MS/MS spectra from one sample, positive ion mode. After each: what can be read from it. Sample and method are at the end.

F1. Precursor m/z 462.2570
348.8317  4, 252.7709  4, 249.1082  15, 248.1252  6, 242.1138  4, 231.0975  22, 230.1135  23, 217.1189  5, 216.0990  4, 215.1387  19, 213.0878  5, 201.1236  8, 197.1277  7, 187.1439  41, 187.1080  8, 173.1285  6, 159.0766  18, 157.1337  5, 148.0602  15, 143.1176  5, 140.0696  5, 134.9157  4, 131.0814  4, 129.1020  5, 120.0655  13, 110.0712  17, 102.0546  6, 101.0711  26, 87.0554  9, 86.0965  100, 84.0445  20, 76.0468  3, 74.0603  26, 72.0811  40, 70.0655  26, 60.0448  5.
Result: Tentative composition C19H36N5O8+. This ion alone may not settle the call. Retention time: 0.8 min.
Peaks:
  60.0448 = C2H6NO+
  70.0655 = C4H8N+
  72.0811 = C4H10N+
  74.0603 = C3H8NO+
  84.0445 = C4H6NO+
  86.0965 = C5H12N+
  87.0554 = C3H7N2O+
  101.0711 = C4H9N2O+
  102.0546 = C4H8NO2+
  110.0712 = C5H8N3+
  129.1020 = C6H13N2O+
  143.1176 = C7H15N2O+
  148.0602 = C5H10NO4+
  157.1337 = C8H17N2O+
  159.0766 = C6H11N2O3+
  173.1285 = C8H17N2O2+
  187.1080 = C8H15N2O3+
  187.1439 = C9H19N2O2+
  197.1277 = C10H17N2O2+
  201.1236 = C9H17N2O3+
  213.0878 = C9H13N2O4+
  215.1387 = C10H19N2O3+
  217.1189 = C9H17N2O4+
  230.1135 = C9H16N3O4+
  231.0975 = C9H15N2O5+
  242.1138 = C10H16N3O4+
  249.1082 = C9H17N2O6+

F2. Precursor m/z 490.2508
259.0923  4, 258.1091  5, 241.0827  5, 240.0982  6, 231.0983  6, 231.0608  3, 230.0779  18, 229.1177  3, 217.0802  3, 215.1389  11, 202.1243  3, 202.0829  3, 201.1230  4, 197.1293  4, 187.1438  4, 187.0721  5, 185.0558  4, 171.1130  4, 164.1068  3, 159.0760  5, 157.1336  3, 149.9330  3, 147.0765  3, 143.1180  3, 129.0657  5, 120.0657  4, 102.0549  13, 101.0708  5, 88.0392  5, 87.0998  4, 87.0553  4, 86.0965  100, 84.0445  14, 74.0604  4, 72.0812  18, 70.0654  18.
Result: Ion formula C20H36N5O9+; adduct and structure open. This scan alone may not settle the call. Retention time: 0.8 min.
Peaks:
  70.0654 = C4H8N+
  72.0812 = C4H10N+
  84.0445 = C4H6NO+
  86.0965 = C5H12N+
  87.0553 = C3H7N2O+
  88.0392 = C3H6NO2+
  101.0708 = C4H9N2O+
  102.0549 = C4H8NO2+
  129.0657 = C5H9N2O2+
  159.0760 = C6H11N2O3+
  171.1130 = C8H15N2O2+
  187.0721 = C7H11N2O4+
  187.1438 = C9H19N2O2+
  201.1230 = C9H17N2O3+
  215.1389 = C10H19N2O3+
  230.0779 = C8H12N3O5+
  231.0983 = C9H15N2O5+
  240.0982 = C10H14N3O4+
  241.0827 = C10H13N2O5+
  258.1091 = C10H16N3O5+
  259.0923 = C10H15N2O6+

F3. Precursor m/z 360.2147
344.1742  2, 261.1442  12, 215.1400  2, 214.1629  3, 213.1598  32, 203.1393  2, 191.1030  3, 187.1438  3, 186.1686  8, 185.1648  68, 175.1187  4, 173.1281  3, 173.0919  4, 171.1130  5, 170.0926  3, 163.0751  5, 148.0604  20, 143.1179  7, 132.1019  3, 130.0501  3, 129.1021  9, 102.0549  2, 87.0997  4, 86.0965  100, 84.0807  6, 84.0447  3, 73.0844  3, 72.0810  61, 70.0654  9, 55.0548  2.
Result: Tentatively Leu-Val-Glu, CC(C)CC(N)C(=O)NC(C(=O)NC(CCC(=O)O)C(=O)O)C(C)C or a related isomer (C16H29N3O6, [M+H]+). Class: Polypeptides. Retention time: 0.8 min.
Peaks:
  70.0654 = C4H8N+
  72.0810 = C4H10N+
  84.0807 = C5H10N+
  86.0965 = C5H12N+
  129.1021 = C6H13N2O+
  143.1179 = C7H15N2O+
  148.0604 = C5H10NO4+
  163.0751 = C10H11O2+
  171.1130 = C8H15N2O2+
  185.1648 = C10H21N2O+
  213.1598 = C11H21N2O2+
  261.1442 = C11H21N2O5+
Ranked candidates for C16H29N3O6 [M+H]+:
  Leu-Val-Glu, CC(C)CC(N)C(=O)NC(C(=O)NC(CCC(=O)O)C(=O)O)C(C)C: 8%
  Val-Leu-Glu, CC(C)CC(NC(=O)C(N)C(C)C)C(=O)NC(CCC(=O)O)C(=O)O: 6%
  other: 86%

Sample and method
Source: Mus musculus
MS platform: Q Exactive
Strain: C57BL/6N
Material: feces
Method: C18 UHPLC, Q Exactive, positive mode
Project: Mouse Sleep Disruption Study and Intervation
Keywords: Sleep Disruption
MassIVE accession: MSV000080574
